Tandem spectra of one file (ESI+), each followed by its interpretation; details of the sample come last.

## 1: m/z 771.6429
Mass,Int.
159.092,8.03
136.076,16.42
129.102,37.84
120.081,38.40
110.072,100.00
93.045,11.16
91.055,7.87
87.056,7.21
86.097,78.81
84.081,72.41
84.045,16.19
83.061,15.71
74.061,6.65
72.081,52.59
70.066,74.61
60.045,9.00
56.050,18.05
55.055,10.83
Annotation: Low-mass fragments fit 159.092 C10H11N2+, 120.081 C8H10N+, 110.072 C5H8N3+, 93.045 C5H5N2+, 91.055 C7H7+, 87.056 C3H7N2O+, 86.097 C5H12N+, 84.081 C5H10N+, 84.045 C4H6NO+, 83.061 C4H7N2+, 74.061 C3H8NO+, 72.081 C4H10N+, 70.066 C4H8N+, 60.045 C2H6NO+, 56.050 C3H6N+, 55.055 C4H7+. Commonly read as 120.081 (phenylalanine immonium), 110.072 (histidine immonium), 84.081 (lysine or pipecolate immonium), though other structures fit. No formula scored well. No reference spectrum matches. Retention 5.8 min.

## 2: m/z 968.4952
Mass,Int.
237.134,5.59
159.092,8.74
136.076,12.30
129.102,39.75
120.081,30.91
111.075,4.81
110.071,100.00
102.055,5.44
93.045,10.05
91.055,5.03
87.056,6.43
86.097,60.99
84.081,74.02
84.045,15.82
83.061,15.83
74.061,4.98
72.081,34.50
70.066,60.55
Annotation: Low-mass fragments fit 159.092 C10H11N2+, 120.081 C8H10N+, 110.071 C5H8N3+, 102.055 C4H8NO2+, 93.045 C5H5N2+, 91.055 C7H7+, 87.056 C3H7N2O+, 86.097 C5H12N+, 84.081 C5H10N+, 84.045 C4H6NO+, 83.061 C4H7N2+, 72.081 C4H10N+, 70.066 C4H8N+. Commonly read as 120.081 (phenylalanine immonium), 110.071 (histidine immonium), 86.097 (leucine or isoleucine immonium), though other structures fit. No formula scored well. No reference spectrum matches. Retention 5.8 min.

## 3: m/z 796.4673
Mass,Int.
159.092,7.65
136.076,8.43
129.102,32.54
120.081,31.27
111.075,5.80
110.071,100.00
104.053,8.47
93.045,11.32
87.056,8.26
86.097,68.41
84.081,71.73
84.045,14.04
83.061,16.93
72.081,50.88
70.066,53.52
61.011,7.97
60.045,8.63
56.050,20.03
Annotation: Low-mass fragments fit 159.092 C10H11N2+, 120.081 C8H10N+, 110.071 C5H8N3+, 93.045 C5H5N2+, 87.056 C3H7N2O+, 86.097 C5H12N+, 84.081 C5H10N+, 84.045 C4H6NO+, 83.061 C4H7N2+, 72.081 C4H10N+, 70.066 C4H8N+, 60.045 C2H6NO+, 56.050 C3H6N+. Commonly read as 120.081 (phenylalanine immonium), 110.071 (histidine immonium), 84.081 (lysine or pipecolate immonium), though other structures fit. No formula scored well. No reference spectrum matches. Retention 5.9 min.

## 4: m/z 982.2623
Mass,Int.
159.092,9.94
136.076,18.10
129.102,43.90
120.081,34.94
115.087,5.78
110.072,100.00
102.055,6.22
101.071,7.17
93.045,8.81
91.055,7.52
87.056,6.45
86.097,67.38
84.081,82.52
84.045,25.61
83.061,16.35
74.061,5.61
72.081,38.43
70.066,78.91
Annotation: Low-mass fragments fit 159.092 C10H11N2+, 120.081 C8H10N+, 115.087 C5H11N2O+, 110.072 C5H8N3+, 102.055 C4H8NO2+, 101.071 C4H9N2O+, 93.045 C5H5N2+, 91.055 C7H7+, 87.056 C3H7N2O+, 86.097 C5H12N+, 84.081 C5H10N+, 84.045 C4H6NO+, 83.061 C4H7N2+, 74.061 C3H8NO+, 72.081 C4H10N+, 70.066 C4H8N+. Commonly read as 120.081 (phenylalanine immonium), 110.072 (histidine immonium), 84.081 (lysine or pipecolate immonium), though other structures fit. No formula scored well. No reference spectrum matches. Retention 5.9 min.

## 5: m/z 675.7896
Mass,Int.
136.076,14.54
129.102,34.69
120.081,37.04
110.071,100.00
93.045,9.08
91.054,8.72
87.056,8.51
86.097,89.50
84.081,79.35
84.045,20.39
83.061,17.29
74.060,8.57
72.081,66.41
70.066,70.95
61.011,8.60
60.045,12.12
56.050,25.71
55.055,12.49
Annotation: Low-mass fragments fit 120.081 C8H10N+, 110.071 C5H8N3+, 93.045 C5H5N2+, 91.054 C7H7+, 87.056 C3H7N2O+, 86.097 C5H12N+, 84.081 C5H10N+, 84.045 C4H6NO+, 83.061 C4H7N2+, 74.060 C3H8NO+, 72.081 C4H10N+, 70.066 C4H8N+, 60.045 C2H6NO+, 56.050 C3H6N+, 55.055 C4H7+. Commonly read as 120.081 (phenylalanine immonium), 110.071 (histidine immonium), 86.097 (leucine or isoleucine immonium), though other structures fit. No formula scored well. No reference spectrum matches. Retention 5.9 min.

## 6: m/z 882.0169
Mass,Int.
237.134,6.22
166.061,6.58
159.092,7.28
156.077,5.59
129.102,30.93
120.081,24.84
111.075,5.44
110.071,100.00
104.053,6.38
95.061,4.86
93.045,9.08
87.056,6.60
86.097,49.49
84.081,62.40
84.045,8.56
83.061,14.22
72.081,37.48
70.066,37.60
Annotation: Low-mass fragments fit 159.092 C10H11N2+, 156.077 C6H10N3O2+, 120.081 C8H10N+, 110.071 C5H8N3+, 93.045 C5H5N2+, 87.056 C3H7N2O+, 86.097 C5H12N+, 84.081 C5H10N+, 84.045 C4H6NO+, 83.061 C4H7N2+, 72.081 C4H10N+, 70.066 C4H8N+. Commonly read as 120.081 (phenylalanine immonium), 110.071 (histidine immonium), 86.097 (leucine or isoleucine immonium), though other structures fit. No formula scored well. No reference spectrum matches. Retention 5.9 min.

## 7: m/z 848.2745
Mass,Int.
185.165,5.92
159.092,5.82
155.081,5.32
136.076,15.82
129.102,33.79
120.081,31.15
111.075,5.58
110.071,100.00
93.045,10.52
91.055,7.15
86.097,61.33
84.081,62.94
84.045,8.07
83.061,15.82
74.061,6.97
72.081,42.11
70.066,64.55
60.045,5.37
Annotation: Low-mass fragments fit 159.092 C10H11N2+, 120.081 C8H10N+, 110.071 C5H8N3+, 93.045 C5H5N2+, 91.055 C7H7+, 86.097 C5H12N+, 84.081 C5H10N+, 84.045 C4H6NO+, 83.061 C4H7N2+, 74.061 C3H8NO+, 72.081 C4H10N+, 70.066 C4H8N+, 60.045 C2H6NO+. Commonly read as 120.081 (phenylalanine immonium), 110.071 (histidine immonium), 86.097 (leucine or isoleucine immonium), though other structures fit. No formula scored well. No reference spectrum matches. Retention 5.9 min.

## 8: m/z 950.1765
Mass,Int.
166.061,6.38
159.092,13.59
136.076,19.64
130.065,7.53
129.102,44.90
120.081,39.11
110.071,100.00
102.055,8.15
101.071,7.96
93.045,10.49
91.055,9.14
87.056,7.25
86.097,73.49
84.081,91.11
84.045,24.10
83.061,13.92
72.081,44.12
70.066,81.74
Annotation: Low-mass fragments fit 159.092 C10H11N2+, 130.065 C9H8N+, 120.081 C8H10N+, 110.071 C5H8N3+, 102.055 C4H8NO2+, 101.071 C4H9N2O+, 93.045 C5H5N2+, 91.055 C7H7+, 87.056 C3H7N2O+, 86.097 C5H12N+, 84.081 C5H10N+, 84.045 C4H6NO+, 83.061 C4H7N2+, 72.081 C4H10N+, 70.066 C4H8N+. Commonly read as 120.081 (phenylalanine immonium), 110.071 (histidine immonium), 86.097 (leucine or isoleucine immonium), though other structures fit. No formula scored well. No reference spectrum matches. Retention 5.9 min.

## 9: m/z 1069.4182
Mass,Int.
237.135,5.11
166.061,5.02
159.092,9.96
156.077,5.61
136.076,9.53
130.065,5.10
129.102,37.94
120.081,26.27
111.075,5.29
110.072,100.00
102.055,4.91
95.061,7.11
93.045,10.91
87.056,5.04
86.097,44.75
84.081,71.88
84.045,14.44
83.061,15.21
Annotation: Low-mass fragments fit 159.092 C10H11N2+, 156.077 C6H10N3O2+, 130.065 C9H8N+, 120.081 C8H10N+, 110.072 C5H8N3+, 95.061 C5H7N2+, 93.045 C5H5N2+, 87.056 C3H7N2O+, 86.097 C5H12N+, 84.081 C5H10N+, 84.045 C4H6NO+, 83.061 C4H7N2+. Commonly read as 120.081 (phenylalanine immonium), 110.072 (histidine immonium), 86.097 (leucine or isoleucine immonium), though other structures fit. No formula scored well. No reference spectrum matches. Retention 6.0 min.

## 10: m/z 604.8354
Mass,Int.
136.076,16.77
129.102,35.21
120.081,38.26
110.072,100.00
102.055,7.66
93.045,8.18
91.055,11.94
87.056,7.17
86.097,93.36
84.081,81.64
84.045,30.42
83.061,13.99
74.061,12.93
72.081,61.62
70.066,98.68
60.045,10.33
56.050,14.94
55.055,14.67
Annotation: Low-mass fragments fit 136.076 C8H10NO+, 120.081 C8H10N+, 110.072 C5H8N3+, 102.055 C4H8NO2+, 93.045 C5H5N2+, 91.055 C7H7+, 87.056 C3H7N2O+, 86.097 C5H12N+, 84.081 C5H10N+, 84.045 C4H6NO+, 83.061 C4H7N2+, 74.061 C3H8NO+, 72.081 C4H10N+, 70.066 C4H8N+, 60.045 C2H6NO+, 56.050 C3H6N+, 55.055 C4H7+. Commonly read as 136.076 (tyrosine immonium), 120.081 (phenylalanine immonium), 110.072 (histidine immonium), though other structures fit. No formula scored well. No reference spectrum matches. Retention 6.0 min.

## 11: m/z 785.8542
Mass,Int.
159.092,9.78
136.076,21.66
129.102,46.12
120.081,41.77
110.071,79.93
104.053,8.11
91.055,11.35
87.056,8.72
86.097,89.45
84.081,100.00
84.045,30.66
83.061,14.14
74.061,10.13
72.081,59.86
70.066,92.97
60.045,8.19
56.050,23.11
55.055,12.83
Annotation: Low-mass fragments fit 159.092 C10H11N2+, 120.081 C8H10N+, 110.071 C5H8N3+, 91.055 C7H7+, 87.056 C3H7N2O+, 86.097 C5H12N+, 84.081 C5H10N+, 84.045 C4H6NO+, 83.061 C4H7N2+, 74.061 C3H8NO+, 72.081 C4H10N+, 70.066 C4H8N+, 60.045 C2H6NO+, 56.050 C3H6N+, 55.055 C4H7+. Commonly read as 120.081 (phenylalanine immonium), 110.071 (histidine immonium), 86.097 (leucine or isoleucine immonium), though other structures fit. No formula scored well. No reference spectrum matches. Retention 6.0 min.

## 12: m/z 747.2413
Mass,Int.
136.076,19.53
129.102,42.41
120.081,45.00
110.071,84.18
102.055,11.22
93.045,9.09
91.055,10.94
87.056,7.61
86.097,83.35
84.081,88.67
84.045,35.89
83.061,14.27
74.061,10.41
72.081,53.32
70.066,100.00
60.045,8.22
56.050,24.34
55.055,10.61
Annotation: Low-mass fragments fit 120.081 C8H10N+, 110.071 C5H8N3+, 102.055 C4H8NO2+, 93.045 C5H5N2+, 91.055 C7H7+, 87.056 C3H7N2O+, 86.097 C5H12N+, 84.081 C5H10N+, 84.045 C4H6NO+, 83.061 C4H7N2+, 74.061 C3H8NO+, 72.081 C4H10N+, 70.066 C4H8N+, 60.045 C2H6NO+, 56.050 C3H6N+, 55.055 C4H7+. Commonly read as 120.081 (phenylalanine immonium), 110.071 (histidine immonium), 86.097 (leucine or isoleucine immonium), though other structures fit. No formula scored well. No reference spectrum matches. Retention 6.0 min.

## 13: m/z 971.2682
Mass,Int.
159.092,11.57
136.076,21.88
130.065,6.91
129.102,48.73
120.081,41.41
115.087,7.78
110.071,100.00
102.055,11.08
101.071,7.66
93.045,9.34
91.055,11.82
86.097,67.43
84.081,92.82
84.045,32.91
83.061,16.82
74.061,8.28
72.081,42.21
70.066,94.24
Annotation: Low-mass fragments fit 159.092 C10H11N2+, 130.065 C9H8N+, 120.081 C8H10N+, 115.087 C5H11N2O+, 110.071 C5H8N3+, 102.055 C4H8NO2+, 101.071 C4H9N2O+, 93.045 C5H5N2+, 91.055 C7H7+, 86.097 C5H12N+, 84.081 C5H10N+, 84.045 C4H6NO+, 83.061 C4H7N2+, 74.061 C3H8NO+, 72.081 C4H10N+, 70.066 C4H8N+. Commonly read as 120.081 (phenylalanine immonium), 110.071 (histidine immonium), 86.097 (leucine or isoleucine immonium), though other structures fit. No formula scored well. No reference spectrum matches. Retention 6.0 min.

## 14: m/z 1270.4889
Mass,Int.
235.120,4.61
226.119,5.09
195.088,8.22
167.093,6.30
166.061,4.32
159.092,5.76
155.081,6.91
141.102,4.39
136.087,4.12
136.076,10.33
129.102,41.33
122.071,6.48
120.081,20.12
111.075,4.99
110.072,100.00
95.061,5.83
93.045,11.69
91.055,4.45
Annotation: Low-mass fragments fit 159.092 C10H11N2+, 122.071 C6H8N3+, 120.081 C8H10N+, 110.072 C5H8N3+, 95.061 C5H7N2+, 93.045 C5H5N2+. Commonly read as 120.081 (phenylalanine immonium), 110.072 (histidine immonium), though other structures fit. No formula scored well. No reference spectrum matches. Retention 6.0 min.

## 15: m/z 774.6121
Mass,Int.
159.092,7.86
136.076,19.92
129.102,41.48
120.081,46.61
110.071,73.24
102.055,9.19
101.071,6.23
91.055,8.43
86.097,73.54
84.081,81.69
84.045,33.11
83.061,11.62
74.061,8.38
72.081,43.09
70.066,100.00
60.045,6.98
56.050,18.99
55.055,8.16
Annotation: Low-mass fragments fit 159.092 C10H11N2+, 120.081 C8H10N+, 110.071 C5H8N3+, 102.055 C4H8NO2+, 101.071 C4H9N2O+, 91.055 C7H7+, 86.097 C5H12N+, 84.081 C5H10N+, 84.045 C4H6NO+, 83.061 C4H7N2+, 74.061 C3H8NO+, 72.081 C4H10N+, 70.066 C4H8N+, 60.045 C2H6NO+, 56.050 C3H6N+, 55.055 C4H7+. Commonly read as 120.081 (phenylalanine immonium), 110.071 (histidine immonium), 86.097 (leucine or isoleucine immonium), though other structures fit. No formula scored well. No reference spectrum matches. Retention 6.1 min.

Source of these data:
Source: Golden Syrian hamster
Instrument: Q Exactive Plus
Study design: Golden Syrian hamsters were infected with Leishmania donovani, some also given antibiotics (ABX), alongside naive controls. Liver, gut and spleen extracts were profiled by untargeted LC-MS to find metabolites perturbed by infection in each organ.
Sample metadata: treatment: no antibiotics; method: C8 column, positive mode, Q Exactive Plus; material: spleen; health: uninfected
Data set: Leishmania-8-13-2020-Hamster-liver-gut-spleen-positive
